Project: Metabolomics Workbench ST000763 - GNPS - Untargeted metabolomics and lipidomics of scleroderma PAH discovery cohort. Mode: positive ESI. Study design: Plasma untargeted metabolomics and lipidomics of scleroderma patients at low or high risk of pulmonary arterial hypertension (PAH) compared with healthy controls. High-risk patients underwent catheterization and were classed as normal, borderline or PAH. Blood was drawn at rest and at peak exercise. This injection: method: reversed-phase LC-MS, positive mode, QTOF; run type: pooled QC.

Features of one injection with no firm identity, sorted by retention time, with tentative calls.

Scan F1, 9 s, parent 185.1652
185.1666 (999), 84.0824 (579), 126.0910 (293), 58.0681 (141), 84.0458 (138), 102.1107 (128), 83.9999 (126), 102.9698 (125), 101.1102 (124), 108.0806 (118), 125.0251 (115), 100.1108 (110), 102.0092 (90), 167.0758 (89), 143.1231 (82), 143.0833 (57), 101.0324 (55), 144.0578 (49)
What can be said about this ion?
Tentative composition C10H21N2O+. This scan alone may not settle the call.

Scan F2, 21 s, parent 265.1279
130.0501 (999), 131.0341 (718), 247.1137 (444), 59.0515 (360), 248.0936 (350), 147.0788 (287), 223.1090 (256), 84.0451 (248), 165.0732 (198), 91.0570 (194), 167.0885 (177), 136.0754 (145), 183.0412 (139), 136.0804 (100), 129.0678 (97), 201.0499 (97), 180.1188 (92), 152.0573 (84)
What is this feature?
Tentative composition C11H21O7+. This ion alone may not settle the call.

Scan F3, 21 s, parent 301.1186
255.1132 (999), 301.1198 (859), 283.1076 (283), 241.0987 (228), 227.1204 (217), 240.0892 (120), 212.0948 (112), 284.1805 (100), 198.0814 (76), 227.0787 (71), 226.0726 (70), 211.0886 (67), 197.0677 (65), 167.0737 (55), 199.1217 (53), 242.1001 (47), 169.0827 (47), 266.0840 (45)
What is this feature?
Ion C16H17N2O4+, likely [M+H]+ of C16H16N2O4; structure open. Confidence 0.89.
Peak assignments: 212.0948 = C13H12N2O+•; 240.0892 = C14H12N2O2+•; 241.0987 = C14H13N2O2+ loss of C2H4O2; 255.1132 = C15H15N2O2+ loss of CH2O2; 283.1076 = C16H15N2O3+ loss of H2O; 301.1198 = C16H17N2O4+ (precursor)

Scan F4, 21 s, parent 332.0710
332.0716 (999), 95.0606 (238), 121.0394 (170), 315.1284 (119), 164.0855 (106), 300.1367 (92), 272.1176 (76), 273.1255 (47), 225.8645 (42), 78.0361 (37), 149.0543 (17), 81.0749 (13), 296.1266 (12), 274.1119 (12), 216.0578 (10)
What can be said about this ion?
[M+H]+ of C15H13N3O4S, probably Piroxicam, CN1C(C(=O)Nc2ccccn2)=C(O)c2ccccc2S1(=O)=O.

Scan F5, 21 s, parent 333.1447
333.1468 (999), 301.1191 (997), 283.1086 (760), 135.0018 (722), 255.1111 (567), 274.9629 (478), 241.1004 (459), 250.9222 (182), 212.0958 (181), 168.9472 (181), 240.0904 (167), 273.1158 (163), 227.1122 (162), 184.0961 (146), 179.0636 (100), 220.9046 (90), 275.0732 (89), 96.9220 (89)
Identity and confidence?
Tentative composition C17H21N2O5+. Confidence 0.56.
Peak assignments: 212.0958 = C13H12N2O+•; 240.0904 = C14H12N2O2+•; 255.1111 = C12H17NO5+•; 283.1086 = C16H15N2O3+ loss of CH6O2; 301.1191 = C16H17N2O4+ loss of CH4O; 333.1468 = C17H21N2O5+ (precursor)

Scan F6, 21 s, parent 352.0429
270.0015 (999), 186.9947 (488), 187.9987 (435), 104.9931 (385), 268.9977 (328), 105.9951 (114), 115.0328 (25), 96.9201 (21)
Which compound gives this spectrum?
[M+H]+ of C14H13N3O4S2, probably Meloxicam, Cc1cnc(NC(=O)C2=C(O)c3ccccc3S(=O)(=O)N2C)s1. Confidence 0.86.
Candidates for C14H13N3O4S2 [M+H]+, with the chance of each: Meloxicam, Cc1cnc(NC(=O)C2=C(O)c3ccccc3S(=O)(=O)N2C)s1: 86%; none of these: 14%
Peak assignments: 186.9947 = C6H5NO4S+•; 270.0015 = C9H8N3O3S2+ loss of C5H6O

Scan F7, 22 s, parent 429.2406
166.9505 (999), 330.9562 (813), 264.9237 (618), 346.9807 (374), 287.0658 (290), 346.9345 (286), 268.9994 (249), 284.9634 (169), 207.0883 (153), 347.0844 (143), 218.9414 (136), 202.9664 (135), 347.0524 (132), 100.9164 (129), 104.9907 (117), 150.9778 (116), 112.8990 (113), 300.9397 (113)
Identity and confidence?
Tentative composition C25H29N6O+. This scan alone may not settle the call.

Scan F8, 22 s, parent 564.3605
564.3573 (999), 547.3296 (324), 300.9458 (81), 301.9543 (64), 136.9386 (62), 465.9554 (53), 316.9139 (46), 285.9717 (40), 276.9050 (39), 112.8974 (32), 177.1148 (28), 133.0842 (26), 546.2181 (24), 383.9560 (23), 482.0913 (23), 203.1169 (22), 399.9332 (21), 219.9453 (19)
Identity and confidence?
Tentative composition C24H54NO13+. This scan alone may not settle the call.

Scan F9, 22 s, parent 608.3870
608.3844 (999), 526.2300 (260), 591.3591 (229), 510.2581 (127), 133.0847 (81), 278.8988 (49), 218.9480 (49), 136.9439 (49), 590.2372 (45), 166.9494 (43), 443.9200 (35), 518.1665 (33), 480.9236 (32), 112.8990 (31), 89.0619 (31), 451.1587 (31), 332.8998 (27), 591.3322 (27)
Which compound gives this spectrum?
Tentative composition C26H58NO14+. This scan alone may not settle the call.

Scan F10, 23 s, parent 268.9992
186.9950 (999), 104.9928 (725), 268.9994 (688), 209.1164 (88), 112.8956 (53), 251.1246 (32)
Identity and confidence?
Reads as salt cluster ion (C6H9O6Na4+). Confidence 0.97.

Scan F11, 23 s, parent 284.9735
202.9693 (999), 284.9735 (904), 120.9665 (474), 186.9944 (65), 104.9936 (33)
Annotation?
Reads as inorganic or metal-containing ion. Confidence 0.80.

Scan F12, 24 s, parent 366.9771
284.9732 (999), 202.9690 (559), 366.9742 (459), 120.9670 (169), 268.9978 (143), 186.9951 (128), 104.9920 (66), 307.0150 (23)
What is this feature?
Reads as inorganic or metal-containing ion. Confidence 0.80.

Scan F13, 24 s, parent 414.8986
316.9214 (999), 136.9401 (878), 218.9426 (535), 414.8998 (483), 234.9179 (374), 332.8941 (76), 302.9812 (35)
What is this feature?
Reads as inorganic or metal-containing ion. Confidence 0.80.

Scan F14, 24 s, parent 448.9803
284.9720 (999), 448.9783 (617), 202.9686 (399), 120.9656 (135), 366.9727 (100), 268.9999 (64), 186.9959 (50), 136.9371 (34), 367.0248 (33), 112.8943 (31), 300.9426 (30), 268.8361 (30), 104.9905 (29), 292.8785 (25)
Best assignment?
Reads as inorganic or metal-containing ion. Confidence 0.80.

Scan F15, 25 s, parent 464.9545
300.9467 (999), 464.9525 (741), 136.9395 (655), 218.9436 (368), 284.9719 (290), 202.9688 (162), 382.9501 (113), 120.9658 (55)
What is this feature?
Reads as inorganic or metal-containing ion. Confidence 0.80.
